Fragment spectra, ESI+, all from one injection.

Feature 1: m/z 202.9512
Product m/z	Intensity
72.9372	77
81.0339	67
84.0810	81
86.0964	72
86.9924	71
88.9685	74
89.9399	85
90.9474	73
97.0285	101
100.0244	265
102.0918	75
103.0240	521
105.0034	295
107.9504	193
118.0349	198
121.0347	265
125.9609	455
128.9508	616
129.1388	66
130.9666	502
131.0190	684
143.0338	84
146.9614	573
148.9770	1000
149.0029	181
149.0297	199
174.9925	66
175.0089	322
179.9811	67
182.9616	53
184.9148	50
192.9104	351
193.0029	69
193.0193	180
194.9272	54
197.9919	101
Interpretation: Likely iron adduct ion: FeC4H5NO5+. Confidence 0.91. Elutes at 2.5 min.

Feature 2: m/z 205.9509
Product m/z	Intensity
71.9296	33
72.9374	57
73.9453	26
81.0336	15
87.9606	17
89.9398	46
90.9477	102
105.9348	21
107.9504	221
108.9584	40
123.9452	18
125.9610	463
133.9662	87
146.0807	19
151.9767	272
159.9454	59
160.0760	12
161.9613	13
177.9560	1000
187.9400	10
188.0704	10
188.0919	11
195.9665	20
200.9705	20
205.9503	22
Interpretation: Likely iron adduct ion: FeC4H6O6+. Confidence 0.95. Elutes at 2.5 min.

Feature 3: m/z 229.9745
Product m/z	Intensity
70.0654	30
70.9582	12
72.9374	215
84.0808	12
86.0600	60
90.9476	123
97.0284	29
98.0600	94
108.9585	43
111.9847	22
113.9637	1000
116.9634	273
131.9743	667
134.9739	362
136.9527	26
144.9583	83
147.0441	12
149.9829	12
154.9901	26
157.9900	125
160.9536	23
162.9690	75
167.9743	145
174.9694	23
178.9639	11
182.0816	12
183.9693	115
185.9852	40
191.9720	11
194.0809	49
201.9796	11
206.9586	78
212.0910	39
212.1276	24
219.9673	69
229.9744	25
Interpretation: Reads as inorganic or metal-containing ion. Confidence 0.80. Elutes at 2.5 min.

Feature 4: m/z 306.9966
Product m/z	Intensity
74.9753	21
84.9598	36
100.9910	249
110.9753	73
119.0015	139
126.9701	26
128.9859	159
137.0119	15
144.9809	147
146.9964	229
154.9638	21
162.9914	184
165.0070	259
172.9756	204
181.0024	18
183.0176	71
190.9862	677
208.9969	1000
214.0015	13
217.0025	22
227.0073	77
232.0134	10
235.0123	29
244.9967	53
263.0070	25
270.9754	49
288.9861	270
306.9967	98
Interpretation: Likely calcium adduct ion: CaC8H11O10+. Confidence 0.92. Elutes at 2.5 min.

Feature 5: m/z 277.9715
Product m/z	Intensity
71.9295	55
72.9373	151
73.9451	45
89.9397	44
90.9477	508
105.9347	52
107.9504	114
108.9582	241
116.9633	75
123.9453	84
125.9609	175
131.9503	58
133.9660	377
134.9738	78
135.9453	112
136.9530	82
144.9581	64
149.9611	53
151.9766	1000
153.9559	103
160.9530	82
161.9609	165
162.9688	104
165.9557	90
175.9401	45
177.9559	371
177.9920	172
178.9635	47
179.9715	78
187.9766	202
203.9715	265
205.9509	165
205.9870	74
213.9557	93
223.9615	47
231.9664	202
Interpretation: Reads as inorganic or metal-containing ion. Confidence 0.80. Elutes at 2.5 min.

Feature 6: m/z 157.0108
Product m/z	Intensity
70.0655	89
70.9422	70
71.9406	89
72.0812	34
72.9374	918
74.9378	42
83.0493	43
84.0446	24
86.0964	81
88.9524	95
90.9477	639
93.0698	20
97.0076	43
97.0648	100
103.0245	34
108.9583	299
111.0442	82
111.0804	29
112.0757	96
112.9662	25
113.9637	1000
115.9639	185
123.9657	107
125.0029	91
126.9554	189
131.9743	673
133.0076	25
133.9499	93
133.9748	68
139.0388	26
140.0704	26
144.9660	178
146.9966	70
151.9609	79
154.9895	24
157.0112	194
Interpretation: Reads as inorganic or metal-containing ion. Confidence 0.80. Elutes at 2.5 min.

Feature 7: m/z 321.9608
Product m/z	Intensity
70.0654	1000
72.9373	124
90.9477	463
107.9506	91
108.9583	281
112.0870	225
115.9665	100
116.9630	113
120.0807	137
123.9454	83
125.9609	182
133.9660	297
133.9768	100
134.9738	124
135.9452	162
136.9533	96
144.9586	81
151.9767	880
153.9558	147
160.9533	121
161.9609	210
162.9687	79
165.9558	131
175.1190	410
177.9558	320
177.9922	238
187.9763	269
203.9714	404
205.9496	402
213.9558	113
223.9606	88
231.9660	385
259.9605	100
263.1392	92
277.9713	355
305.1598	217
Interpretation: Reads as inorganic or metal-containing ion. Confidence 0.80. Elutes at 2.6 min.

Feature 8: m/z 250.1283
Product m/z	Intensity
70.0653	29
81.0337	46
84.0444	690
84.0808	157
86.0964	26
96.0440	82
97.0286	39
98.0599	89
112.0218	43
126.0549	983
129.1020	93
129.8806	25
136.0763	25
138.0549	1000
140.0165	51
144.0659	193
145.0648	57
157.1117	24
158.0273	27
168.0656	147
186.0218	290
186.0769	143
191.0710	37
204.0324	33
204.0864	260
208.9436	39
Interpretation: Tentatively CCOC1OC(CO)C(O)C(O)C1NC(C)=O or a related isomer (C10H19NO6, [M+H]+). Likely class: Organooxygen compounds. Confidence 0.52. Elutes at 2.6 min.
Candidates for C10H19NO6 [M+H]+, with the chance of each: CCOC1OC(CO)C(O)C(O)C1NC(C)=O 0.48; something else 0.52
Assigned peaks: 204.0864 C8H14NO5+ (loss of C2H6O); 186.0769 C8H12NO4+ (loss of C2H8O2); 168.0656 C8H10NO3+ (loss of C2H10O3); 144.0659 C6H10NO3+ (loss of C4H10O3); 138.0549 C7H8NO2+ (loss of C3H12O4); 126.0549 C6H8NO2+ (loss of C4H12O4); 98.0599 C5H8NO+ (loss of C5H12O5); 96.0440 C5H6NO+ (loss of C5H14O5); 84.0808 C5H10N+ (loss of C5H10O6); 84.0444 C4H6NO+ (loss of C6H14O5); 81.0337 C5H5O+ (loss of C5H15NO5)

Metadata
MS platform: Q Exactive
Run type: pooled QC
Method: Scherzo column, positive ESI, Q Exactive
Project: Tomato Endophyte Positive Mode
Keywords: Tomato, Endophyte
